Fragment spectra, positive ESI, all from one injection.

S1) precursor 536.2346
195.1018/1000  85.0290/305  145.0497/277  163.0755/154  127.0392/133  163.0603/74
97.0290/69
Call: [M+NH4]+ of C23H34O13; a weak lead is C=CCc1cc(OC)c(OC2OC(COC3OC(CO)C(O)C(O)C3O)C(O)C(O)C2O)c(OC)c1 or something close to it. (p = 0.52). RT 4.7 min.
Annotated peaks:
m/z 195.1018 C11H15O3+
m/z 163.0755 C10H11O2+
m/z 163.0603 C6H11O5+
m/z 145.0497 C6H9O4+
m/z 127.0392 C6H7O3+
m/z 97.0290 C5H5O2+
m/z 85.0290 C4H5O2+
Ranked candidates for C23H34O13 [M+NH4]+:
C=CCc1cc(OC)c(OC2OC(COC3OC(CO)C(O)C(O)C3O)C(O)C(O)C2O)c(OC)c1, p=23%
none of these, p=77%

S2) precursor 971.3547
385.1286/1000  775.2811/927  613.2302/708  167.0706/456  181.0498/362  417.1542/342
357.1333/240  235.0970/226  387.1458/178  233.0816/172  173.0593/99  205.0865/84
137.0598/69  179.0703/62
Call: C48H59O21+; most likely C48H58O21 as [M+H]+. No structure assigned. (p = 0.87). RT 4.7 min.
Annotated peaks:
m/z 775.2811 C38H47O17+
m/z 613.2302 C32H37O12+
m/z 417.1542 C22H25O8+
m/z 387.1458 C21H23O7+
m/z 385.1286 C21H21O7+
m/z 357.1333 C20H21O6+
m/z 235.0970 C13H15O4+
m/z 233.0816 C13H13O4+
m/z 205.0865 C12H13O3+
m/z 181.0498 C9H9O4+
m/z 179.0703 C10H11O3+
m/z 173.0593 C11H9O2+
m/z 167.0706 C9H11O3+
m/z 137.0598 C8H9O2+

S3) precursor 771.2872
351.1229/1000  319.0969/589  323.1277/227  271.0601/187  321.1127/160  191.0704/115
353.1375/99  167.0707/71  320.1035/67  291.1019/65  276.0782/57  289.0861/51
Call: C37H48NaO16+; most likely C37H48O16 as [M+Na]+. No structure assigned. A better scan would help confirm this. (p = 0.74). RT 4.7 min.
Annotated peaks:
m/z 351.1229 C21H19O5+
m/z 323.1277 C20H19O4+
m/z 321.1127 C20H17O4+
m/z 319.0969 C20H15O4+
m/z 291.1019 C19H15O3+
m/z 289.0861 C19H13O3+
m/z 271.0601 C15H11O5+
m/z 191.0704 C11H11O3+
m/z 167.0707 C9H11O3+

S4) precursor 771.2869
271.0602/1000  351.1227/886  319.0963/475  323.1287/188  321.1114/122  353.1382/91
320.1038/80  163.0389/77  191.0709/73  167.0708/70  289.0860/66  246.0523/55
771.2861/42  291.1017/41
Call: C37H48NaO16+; most likely C37H48O16 as [M+Na]+. No structure assigned. A better scan would help confirm this. (p = 0.80). RT 4.7 min.
Annotated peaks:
m/z 771.2861 C37H48NaO16+ precursor
m/z 353.1382 C21H21O5+
m/z 351.1227 C21H19O5+
m/z 323.1287 C20H19O4+
m/z 319.0963 C20H15O4+
m/z 291.1017 C19H15O3+
m/z 289.0860 C19H13O3+
m/z 271.0602 C15H11O5+
m/z 191.0709 C11H11O3+
m/z 167.0708 C9H11O3+
m/z 163.0389 C9H7O3+
Ranked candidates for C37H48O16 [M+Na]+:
COc1cc(C(O)C(CO)Oc2c(OC)cc(C3Oc4c(OC)cc(CCCO)cc4C3CO)cc2OC)ccc1OC1OC(CO)C(O)C(O)C1O (in silico), p=9%
COc1cc(CC2COC(c3cc(OC)c(OC(CO)C(O)c4ccc(OC5OC(CO)C(O)C(O)C5O)c(OC)c4)c(OC)c3)C2CO)ccc1O (in silico), p=5%
none of these, p=86%

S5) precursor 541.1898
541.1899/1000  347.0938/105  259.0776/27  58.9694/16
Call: Tentative composition C23H34NaO13+. (p = 0.74). RT 4.7 min.
Annotated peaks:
m/z 541.1899 C23H34NaO13+ precursor
m/z 347.0938 C12H20NaO10+

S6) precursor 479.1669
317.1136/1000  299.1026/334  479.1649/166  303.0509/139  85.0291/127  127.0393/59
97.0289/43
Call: C22H27N2O10+; most likely C22H26N2O10 as [M+H]+. No structure assigned. (p = 0.72). RT 4.8 min.
Annotated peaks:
m/z 479.1649 C22H27N2O10+ precursor
m/z 317.1136 C16H17N2O5+
m/z 303.0509 C15H11O7+
m/z 299.1026 C16H15N2O4+
m/z 127.0393 C6H7O3+
m/z 97.0289 C5H5O2+
m/z 85.0291 C4H5O2+

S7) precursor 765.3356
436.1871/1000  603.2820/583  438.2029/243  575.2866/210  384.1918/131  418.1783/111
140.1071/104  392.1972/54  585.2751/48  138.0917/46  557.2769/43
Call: C39H49N4O12+; most likely C39H48N4O12 as [M+H]+. No structure assigned. Likely class: Tetrapyrroles and derivatives. A better scan would help confirm this. (p = 0.81). RT 4.8 min.
Annotated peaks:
m/z 603.2820 C33H39N4O7+
m/z 438.2029 C24H28N3O5+
m/z 436.1871 C24H26N3O5+
m/z 392.1972 C23H26N3O3+
m/z 384.1918 C21H26N3O4+
m/z 140.1071 C8H14NO+
m/z 138.0917 C8H12NO+

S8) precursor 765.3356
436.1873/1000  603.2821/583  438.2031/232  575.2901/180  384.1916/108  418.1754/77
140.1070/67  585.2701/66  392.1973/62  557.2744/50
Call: C39H49N4O12+; most likely C39H48N4O12 as [M+H]+. No structure assigned. Likely class: Tetrapyrroles and derivatives. A better scan would help confirm this. (p = 0.84). RT 4.8 min.
Annotated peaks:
m/z 603.2821 C33H39N4O7+
m/z 438.2031 C24H28N3O5+
m/z 436.1873 C24H26N3O5+
m/z 418.1754 C24H24N3O4+
m/z 392.1973 C23H26N3O3+
m/z 384.1916 C21H26N3O4+
m/z 140.1070 C8H14NO+

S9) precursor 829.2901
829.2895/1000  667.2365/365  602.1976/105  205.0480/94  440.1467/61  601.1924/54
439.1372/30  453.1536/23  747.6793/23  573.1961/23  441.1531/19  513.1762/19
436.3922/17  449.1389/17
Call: [M+Na]+ of C39H50O18; a weak lead is COc1cc(C(O)C(CO)Oc2c(OC)cc(C3OCC4C(c5cc(OC)c(OC6OC(CO)C(O)C(O)C6O)c(OC)c5)OCC34)cc2OC)cc(OC)c1O or something close to it. Likely class: Lignan glycosides. (p = 0.52). RT 4.8 min.
Annotated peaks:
m/z 829.2895 C39H50NaO18+ precursor
m/z 667.2365 C33H40NaO13+
m/z 449.1389 C29H21O5+
m/z 205.0480 C9H10NaO4+
Ranked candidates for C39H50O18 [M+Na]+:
COc1cc(C(O)C(CO)Oc2c(OC)cc(C3OCC4C(c5cc(OC)c(OC6OC(CO)C(O)C(O)C6O)c(OC)c5)OCC34)cc2OC)cc(OC)c1O, p=30%
COc1cc(C2OCC3C(c4cc(OC)c(OC(CO)C(O)c5cc(OC)c(OC6OC(CO)C(O)C(O)C6O)c(OC)c5)c(OC)c4)OCC23)cc(OC)c1O, p=6%
none of these, p=64%

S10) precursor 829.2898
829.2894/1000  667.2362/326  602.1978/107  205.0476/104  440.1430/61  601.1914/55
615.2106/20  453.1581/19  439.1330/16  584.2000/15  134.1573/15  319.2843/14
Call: [M+Na]+ of C39H50O18; a weak lead is COc1cc(C(O)C(CO)Oc2c(OC)cc(C3OCC4C(c5cc(OC)c(OC6OC(CO)C(O)C(O)C6O)c(OC)c5)OCC34)cc2OC)cc(OC)c1O or something close to it. Likely class: Lignan glycosides. (p = 0.52). RT 4.8 min.
Annotated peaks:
m/z 829.2894 C39H50NaO18+ precursor
m/z 667.2362 C33H40NaO13+
m/z 453.1581 C16H30NaO13+
m/z 319.2843 C18H39O4+
m/z 205.0476 C9H10NaO4+
Ranked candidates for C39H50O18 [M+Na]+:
COc1cc(C(O)C(CO)Oc2c(OC)cc(C3OCC4C(c5cc(OC)c(OC6OC(CO)C(O)C(O)C6O)c(OC)c5)OCC34)cc2OC)cc(OC)c1O, p=30%
COc1cc(C2OCC3C(c4cc(OC)c(OC(CO)C(O)c5cc(OC)c(OC6OC(CO)C(O)C(O)C6O)c(OC)c5)c(OC)c4)OCC23)cc(OC)c1O, p=6%
none of these, p=64%

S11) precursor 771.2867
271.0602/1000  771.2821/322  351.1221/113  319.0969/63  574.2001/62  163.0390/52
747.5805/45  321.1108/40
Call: C37H48NaO16+; most likely C37H48O16 as [M+Na]+. No structure assigned. A better scan would help confirm this. (p = 0.83). RT 4.8 min.
Annotated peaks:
m/z 771.2821 C37H48NaO16+ precursor
m/z 319.0969 C20H15O4+
m/z 271.0602 C15H11O5+
m/z 163.0390 C9H7O3+
Ranked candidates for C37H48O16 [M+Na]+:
COc1cc(C(O)C(CO)Oc2c(OC)cc(C3Oc4c(OC)cc(CCCO)cc4C3CO)cc2OC)ccc1OC1OC(CO)C(O)C(O)C1O (in silico), p=10%
COc1cc(CC2COC(c3cc(OC)c(OC(CO)C(O)c4ccc(OC5OC(CO)C(O)C(O)C5O)c(OC)c4)c(OC)c3)C2CO)ccc1O (in silico), p=6%
none of these, p=84%

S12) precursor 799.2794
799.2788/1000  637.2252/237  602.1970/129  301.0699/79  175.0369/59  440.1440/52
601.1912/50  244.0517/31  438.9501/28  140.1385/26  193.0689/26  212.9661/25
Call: C38H48NaO17+; most likely C38H48O17 as [M+Na]+. No structure assigned. A better scan would help confirm this. (p = 0.90). RT 4.8 min.
Annotated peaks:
m/z 799.2788 C38H48NaO17+ precursor
m/z 637.2252 C32H38NaO12+
m/z 440.1440 C22H25NaO8+•
m/z 175.0369 C8H8NaO3+

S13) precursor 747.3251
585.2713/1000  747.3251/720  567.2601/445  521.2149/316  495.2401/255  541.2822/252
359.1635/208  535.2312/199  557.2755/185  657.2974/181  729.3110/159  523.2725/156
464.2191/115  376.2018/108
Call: C39H47N4O11+; most likely C39H46N4O11 as [M+H]+. No structure assigned. Likely class: Tetrapyrroles and derivatives. (p = 0.78). RT 4.9 min.
Annotated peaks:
m/z 747.3251 C39H47N4O11+ precursor
m/z 729.3110 C39H45N4O10+
m/z 585.2713 C33H37N4O6+
m/z 567.2601 C33H35N4O5+
m/z 464.2191 C26H30N3O5+
m/z 376.2018 C23H26N3O2+
m/z 359.1635 C24H23O3+

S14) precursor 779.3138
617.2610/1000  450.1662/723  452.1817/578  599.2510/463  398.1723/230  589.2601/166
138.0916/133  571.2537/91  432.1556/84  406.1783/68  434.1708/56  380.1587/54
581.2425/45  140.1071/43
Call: C39H47N4O13+; most likely C39H46N4O13 as [M+H]+. No structure assigned. (p = 0.87). RT 4.9 min.
Annotated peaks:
m/z 617.2610 C33H37N4O8+
m/z 599.2510 C33H35N4O7+
m/z 452.1817 C24H26N3O6+
m/z 450.1662 C24H24N3O6+
m/z 434.1708 C24H24N3O5+
m/z 432.1556 C24H22N3O5+
m/z 398.1723 C21H24N3O5+
m/z 140.1071 C8H14NO+
m/z 138.0916 C8H12NO+

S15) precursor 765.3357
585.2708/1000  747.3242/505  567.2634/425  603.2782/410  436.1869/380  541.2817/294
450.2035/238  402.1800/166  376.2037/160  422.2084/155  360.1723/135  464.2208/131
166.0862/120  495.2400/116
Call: C39H49N4O12+; most likely C39H48N4O12 as [M+H]+. No structure assigned. Likely class: Tetrapyrroles and derivatives. (p = 0.89). RT 4.9 min.
Annotated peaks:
m/z 747.3242 C39H47N4O11+
m/z 603.2782 C32H43O11+
m/z 585.2708 C33H37N4O6+
m/z 450.2035 C25H28N3O5+
m/z 436.1869 C24H26N3O5+
m/z 422.2084 C24H28N3O4+
m/z 402.1800 C24H24N3O3+
m/z 166.0862 C9H12NO2+

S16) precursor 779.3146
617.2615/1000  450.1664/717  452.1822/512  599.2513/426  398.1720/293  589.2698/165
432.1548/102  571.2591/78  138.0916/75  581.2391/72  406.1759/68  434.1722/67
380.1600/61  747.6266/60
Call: C39H47N4O13+; most likely C39H46N4O13 as [M+H]+. No structure assigned. (p = 0.87). RT 4.9 min.
Annotated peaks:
m/z 617.2615 C33H37N4O8+
m/z 599.2513 C33H35N4O7+
m/z 452.1822 C24H26N3O6+
m/z 450.1664 C24H24N3O6+
m/z 434.1722 C24H24N3O5+
m/z 432.1548 C24H22N3O5+
m/z 406.1759 C23H24N3O4+
m/z 398.1720 C21H24N3O5+
m/z 380.1600 C21H22N3O4+
m/z 138.0916 C8H12NO+

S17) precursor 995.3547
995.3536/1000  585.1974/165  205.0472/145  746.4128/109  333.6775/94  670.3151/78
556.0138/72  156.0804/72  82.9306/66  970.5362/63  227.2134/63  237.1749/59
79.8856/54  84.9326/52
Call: C48H60NaO21+; most likely C48H60O21 as [M+Na]+. No structure assigned. A better scan would help confirm this. (p = 0.81). RT 4.9 min.
Annotated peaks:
m/z 995.3536 C48H60NaO21+ precursor
m/z 205.0472 C9H10NaO4+
Ranked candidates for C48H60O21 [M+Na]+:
COc1cc(C(O)C(CO)Oc2c(OC)cc(C3OCC4C(c5cc(OC)c(OC(CO)C(O)c6ccc(OC7OC(CO)C(O)C(O)C7O)c(OC)c6)c(OC)c5)OCC34)cc2OC)ccc1O (in silico), p=6%
COc1cc(C(O)C(CO)Oc2c(OC)cc(C3CC4OC(c5cc(OC)c(OC(CO)C(O)c6ccc(OC7OC(CO)C(O)C(O)C7O)c(OC)c6)c(OC)c5)CC4O3)cc2OC)ccc1O (in silico), p=5%
none of these, p=89%

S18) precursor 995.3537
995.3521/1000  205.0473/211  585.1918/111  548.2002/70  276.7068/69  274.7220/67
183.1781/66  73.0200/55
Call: C48H60NaO21+; most likely C48H60O21 as [M+Na]+. No structure assigned. Likely class: Lignan glycosides. A better scan would help confirm this. (p = 0.89). RT 4.9 min.
Annotated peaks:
m/z 995.3521 C48H60NaO21+ precursor
m/z 585.1918 C28H34NaO12+
m/z 548.2002 C29H33NaO9+•
m/z 205.0473 C9H10NaO4+
Ranked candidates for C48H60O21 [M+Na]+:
COc1cc(C(O)C(CO)Oc2c(OC)cc(C3OCC4C(c5cc(OC)c(OC(CO)C(O)c6ccc(OC7OC(CO)C(O)C(O)C7O)c(OC)c6)c(OC)c5)OCC34)cc2OC)ccc1O (in silico), p=6%
COc1cc(C(O)C(CO)Oc2c(OC)cc(C3CC4OC(c5cc(OC)c(OC(CO)C(O)c6ccc(OC7OC(CO)C(O)C(O)C7O)c(OC)c6)c(OC)c5)CC4O3)cc2OC)ccc1O (in silico), p=5%
none of these, p=89%

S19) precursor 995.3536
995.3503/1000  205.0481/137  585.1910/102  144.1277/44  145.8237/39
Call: The ion is C48H60NaO21+. A better scan would help confirm this. RT 4.9 min.

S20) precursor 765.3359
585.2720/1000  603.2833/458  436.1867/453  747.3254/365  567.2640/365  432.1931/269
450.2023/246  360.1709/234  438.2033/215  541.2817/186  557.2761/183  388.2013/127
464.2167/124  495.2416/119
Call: C39H49N4O12+; most likely C39H48N4O12 as [M+H]+. No structure assigned. Likely class: Tetrapyrroles and derivatives. A better scan would help confirm this. (p = 0.80). RT 4.9 min.
Annotated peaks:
m/z 747.3254 C39H47N4O11+
m/z 603.2833 C33H39N4O7+
m/z 585.2720 C33H37N4O6+
m/z 464.2167 C26H30N3O5+
m/z 450.2023 C25H28N3O5+
m/z 438.2033 C24H28N3O5+
m/z 436.1867 C24H26N3O5+
m/z 432.1931 C25H26N3O4+
m/z 388.2013 C24H26N3O2+
m/z 360.1709 C22H22N3O2+

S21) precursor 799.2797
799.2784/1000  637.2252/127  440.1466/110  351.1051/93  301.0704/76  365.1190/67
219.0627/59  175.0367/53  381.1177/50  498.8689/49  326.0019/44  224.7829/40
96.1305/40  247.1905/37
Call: Tentative composition C38H48NaO17+. (p = 0.66). RT 4.9 min.
Annotated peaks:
m/z 799.2784 C38H48NaO17+ precursor
m/z 637.2252 C32H38NaO12+
m/z 365.1190 C25H17O3+
m/z 351.1051 C15H20NaO8+
m/z 301.0704 C16H13O6+
m/z 247.1905 C13H27O4+
m/z 219.0627 C10H12NaO4+
m/z 175.0367 C8H8NaO3+
Ranked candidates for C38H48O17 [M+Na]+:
COc1cc(C(O)C(CO)Oc2c(OC)cc(C3OC(c4cc(OC)c(O)c(OC)c4)C4COCC34)cc2OC)ccc1OC1OC(CO)C(O)C(O)C1O, p=11%
none of these, p=89%

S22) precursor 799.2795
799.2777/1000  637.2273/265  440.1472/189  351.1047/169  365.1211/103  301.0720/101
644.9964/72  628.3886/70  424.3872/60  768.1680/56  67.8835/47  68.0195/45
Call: C38H48NaO17+; most likely C38H48O17 as [M+Na]+. No structure assigned. A better scan would help confirm this. (p = 0.88). RT 4.9 min.
Annotated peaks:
m/z 799.2777 C38H48NaO17+ precursor
m/z 637.2273 C32H38NaO12+
m/z 440.1472 C24H24O8+•
m/z 365.1211 C16H22NaO8+
m/z 351.1047 C15H20NaO8+
m/z 301.0720 C16H13O6+

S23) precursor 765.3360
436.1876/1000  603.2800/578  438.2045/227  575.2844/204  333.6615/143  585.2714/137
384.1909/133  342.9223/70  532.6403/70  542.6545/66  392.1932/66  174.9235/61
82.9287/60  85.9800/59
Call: C39H49N4O12+; most likely C39H48N4O12 as [M+H]+. No structure assigned. Likely class: Tetrapyrroles and derivatives. A better scan would help confirm this. (p = 0.78). RT 5.0 min.
Annotated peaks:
m/z 585.2714 C33H37N4O6+
m/z 436.1876 C24H26N3O5+
m/z 392.1932 C17H30NO9+
m/z 384.1909 C21H26N3O4+

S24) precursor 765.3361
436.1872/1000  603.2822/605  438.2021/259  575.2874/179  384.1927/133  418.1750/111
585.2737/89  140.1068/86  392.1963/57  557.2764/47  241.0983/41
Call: C39H49N4O12+; most likely C39H48N4O12 as [M+H]+. No structure assigned. A better scan would help confirm this. (p = 0.75). RT 5.0 min.
Annotated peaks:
m/z 603.2822 C33H39N4O7+
m/z 438.2021 C24H28N3O5+
m/z 436.1872 C24H26N3O5+
m/z 418.1750 C24H24N3O4+
m/z 392.1963 C23H26N3O3+
m/z 384.1927 C21H26N3O4+
m/z 241.0983 C14H13N2O2+
m/z 140.1068 C8H14NO+

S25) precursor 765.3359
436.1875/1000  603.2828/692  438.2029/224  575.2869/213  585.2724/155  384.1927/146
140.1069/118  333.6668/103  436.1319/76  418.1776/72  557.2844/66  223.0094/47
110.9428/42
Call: C39H49N4O12+; most likely C39H48N4O12 as [M+H]+. No structure assigned. Likely class: Tetrapyrroles and derivatives. A better scan would help confirm this. (p = 0.79). RT 5.0 min.
Annotated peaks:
m/z 603.2828 C33H39N4O7+
m/z 585.2724 C33H37N4O6+
m/z 438.2029 C24H28N3O5+
m/z 436.1875 C24H26N3O5+
m/z 418.1776 C24H24N3O4+
m/z 384.1927 C21H26N3O4+
m/z 140.1069 C8H14NO+

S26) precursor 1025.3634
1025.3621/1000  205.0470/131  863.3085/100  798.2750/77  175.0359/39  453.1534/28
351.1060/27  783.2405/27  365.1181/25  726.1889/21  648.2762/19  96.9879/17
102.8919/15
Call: C49H62NaO22+; most likely C49H62O22 as [M+Na]+. No structure assigned. Another ion of the same compound would help confirm this. (p = 0.86). RT 5.0 min.
Annotated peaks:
m/z 1025.3621 C49H62NaO22+ precursor
m/z 863.3085 C43H52NaO17+
m/z 365.1181 C25H17O3+
m/z 205.0470 C9H10NaO4+
m/z 175.0359 C8H8NaO3+

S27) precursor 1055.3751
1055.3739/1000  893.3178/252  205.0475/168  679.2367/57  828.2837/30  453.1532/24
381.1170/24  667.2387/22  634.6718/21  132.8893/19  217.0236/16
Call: C50H64NaO23+; most likely C50H64O23 as [M+Na]+. No structure assigned. Another ion of the same compound would help confirm this. (p = 0.77). RT 5.0 min.
Annotated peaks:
m/z 1055.3739 C50H64NaO23+ precursor
m/z 893.3178 C44H54NaO18+
m/z 205.0475 C9H10NaO4+

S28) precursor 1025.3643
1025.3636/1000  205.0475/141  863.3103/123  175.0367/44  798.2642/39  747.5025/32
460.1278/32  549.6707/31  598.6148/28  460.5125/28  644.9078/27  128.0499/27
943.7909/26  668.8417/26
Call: Tentative composition C50H58N4NaO18+. (p = 0.51). RT 5.1 min.
Annotated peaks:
m/z 1025.3636 C50H58N4NaO18+ precursor
m/z 205.0475 C9H10NaO4+
m/z 175.0367 C8H8NaO3+
m/z 128.0499 C9H6N+

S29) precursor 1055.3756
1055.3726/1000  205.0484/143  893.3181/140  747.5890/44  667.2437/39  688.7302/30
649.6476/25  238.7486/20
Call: C50H64NaO23+; most likely C50H64O23 as [M+Na]+. No structure assigned. Another ion of the same compound would help confirm this. (p = 0.80). RT 5.1 min.
Annotated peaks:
m/z 1055.3726 C50H64NaO23+ precursor
m/z 893.3181 C44H54NaO18+
m/z 205.0484 C9H10NaO4+

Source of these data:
Sample origin: Lobelia cardinalis
Mass spectrometer: Orbitrap Fusion
Study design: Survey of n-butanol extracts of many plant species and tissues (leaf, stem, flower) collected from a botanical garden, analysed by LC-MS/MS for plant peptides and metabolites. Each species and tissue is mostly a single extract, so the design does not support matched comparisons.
Setting: botanical garden, adult live plants
Material: leaf
Project: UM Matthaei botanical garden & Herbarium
Keywords: Plant peptides
Repository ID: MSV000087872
